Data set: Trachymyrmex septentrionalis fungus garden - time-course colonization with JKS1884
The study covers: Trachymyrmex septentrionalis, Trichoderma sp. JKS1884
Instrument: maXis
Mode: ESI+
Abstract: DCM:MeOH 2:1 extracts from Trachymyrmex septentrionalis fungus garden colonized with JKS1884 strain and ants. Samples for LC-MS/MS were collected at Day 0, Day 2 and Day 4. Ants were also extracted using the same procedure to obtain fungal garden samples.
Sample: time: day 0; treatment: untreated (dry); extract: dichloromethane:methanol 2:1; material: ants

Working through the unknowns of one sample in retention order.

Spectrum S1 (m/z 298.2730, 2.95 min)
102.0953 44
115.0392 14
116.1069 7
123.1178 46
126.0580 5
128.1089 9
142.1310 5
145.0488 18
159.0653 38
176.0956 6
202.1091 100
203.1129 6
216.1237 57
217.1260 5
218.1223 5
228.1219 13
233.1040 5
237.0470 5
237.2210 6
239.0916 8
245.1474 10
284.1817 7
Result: Composition C18H36NO2+; not identified further. Much of the strong signal is not assigned to this ion.

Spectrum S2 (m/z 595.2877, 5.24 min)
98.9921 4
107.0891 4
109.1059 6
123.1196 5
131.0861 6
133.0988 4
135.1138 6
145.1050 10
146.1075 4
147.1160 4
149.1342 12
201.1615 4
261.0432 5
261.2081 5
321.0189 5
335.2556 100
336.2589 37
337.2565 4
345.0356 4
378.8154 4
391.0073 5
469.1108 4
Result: Composition C27H48O12P+; not identified further. This ion alone may not settle the call.

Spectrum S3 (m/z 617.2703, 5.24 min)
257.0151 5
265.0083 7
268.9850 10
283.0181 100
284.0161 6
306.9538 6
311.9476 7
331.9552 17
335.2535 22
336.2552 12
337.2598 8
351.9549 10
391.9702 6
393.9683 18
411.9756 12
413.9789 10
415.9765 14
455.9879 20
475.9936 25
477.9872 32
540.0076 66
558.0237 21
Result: Ion C27H47NaO12P+, likely [M+Na]+ of C27H47O12P; structure open. Much of the strong signal is not assigned to this ion.

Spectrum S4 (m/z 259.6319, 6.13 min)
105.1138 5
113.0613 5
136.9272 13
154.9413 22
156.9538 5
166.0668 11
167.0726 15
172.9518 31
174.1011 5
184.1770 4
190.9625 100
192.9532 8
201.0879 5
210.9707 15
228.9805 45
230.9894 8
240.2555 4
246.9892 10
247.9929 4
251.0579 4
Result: Reads as inorganic or metal-containing ion. (p = 0.80)

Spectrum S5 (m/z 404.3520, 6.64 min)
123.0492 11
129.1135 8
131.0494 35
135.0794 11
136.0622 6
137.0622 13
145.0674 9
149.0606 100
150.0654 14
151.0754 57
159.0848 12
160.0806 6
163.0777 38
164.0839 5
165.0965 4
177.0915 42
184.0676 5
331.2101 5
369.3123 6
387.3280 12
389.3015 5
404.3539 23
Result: Mass differences fit NH3 to 387.3280. Tentative formulas, best first: C26H46NO2+ (score 0.74, explains 45%). Top candidate: [M+H]+ of C26H45NO2. Under C26H46NO2+: main product ions: 387.3280 C26H43O2+, 177.0915 C11H13O2+, 151.0754 C9H11O2+, 149.0606 C9H9O2+, 131.0494 C9H7O+. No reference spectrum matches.

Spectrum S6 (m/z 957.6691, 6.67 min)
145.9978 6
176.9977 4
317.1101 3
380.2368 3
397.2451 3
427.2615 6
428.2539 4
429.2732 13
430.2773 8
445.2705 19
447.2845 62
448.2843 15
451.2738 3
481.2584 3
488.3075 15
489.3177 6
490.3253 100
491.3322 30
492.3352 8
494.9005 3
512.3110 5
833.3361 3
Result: Best ion formula, uncertain: C46H100N2NaO12P2+. This ion alone may not settle the call. (p = 0.57)

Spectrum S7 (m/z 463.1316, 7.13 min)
110.0556 6
161.0084 6
167.0582 26
207.0355 12
209.0129 6
223.0345 6
223.0612 51
224.0626 7
225.0437 85
226.0459 18
227.0167 12 (C13H7O2S+)
227.0391 12
269.0030 6
281.0555 17
285.0120 16
286.0089 15
299.0632 100 (C16H9F2N2O2+)
300.0540 17
301.0020 6
355.0538 6
367.2523 6
460.4316 6
Result: Best ion formula, uncertain: C23H22F3N2O3S+. (p = 0.68)

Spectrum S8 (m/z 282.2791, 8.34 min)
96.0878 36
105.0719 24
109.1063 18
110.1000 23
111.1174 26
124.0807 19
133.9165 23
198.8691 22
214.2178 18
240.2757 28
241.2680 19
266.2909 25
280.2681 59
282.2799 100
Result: Best ion formula, uncertain: C18H36NO+. A better scan would help confirm this. Much of the strong signal is not assigned to this ion.

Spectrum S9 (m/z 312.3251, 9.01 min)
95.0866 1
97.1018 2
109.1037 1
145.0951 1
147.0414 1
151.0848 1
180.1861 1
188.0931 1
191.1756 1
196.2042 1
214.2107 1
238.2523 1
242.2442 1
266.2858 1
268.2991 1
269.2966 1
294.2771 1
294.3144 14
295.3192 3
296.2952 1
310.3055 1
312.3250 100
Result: By mass alone: 97.1018 C7H13+, 95.0866 C7H11+. No confident formula. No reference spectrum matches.

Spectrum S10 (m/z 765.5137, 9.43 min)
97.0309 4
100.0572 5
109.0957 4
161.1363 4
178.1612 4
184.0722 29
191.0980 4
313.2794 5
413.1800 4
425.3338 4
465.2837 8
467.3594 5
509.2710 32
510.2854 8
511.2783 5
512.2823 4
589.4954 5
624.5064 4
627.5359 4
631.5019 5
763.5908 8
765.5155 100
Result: No confident formula. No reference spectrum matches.
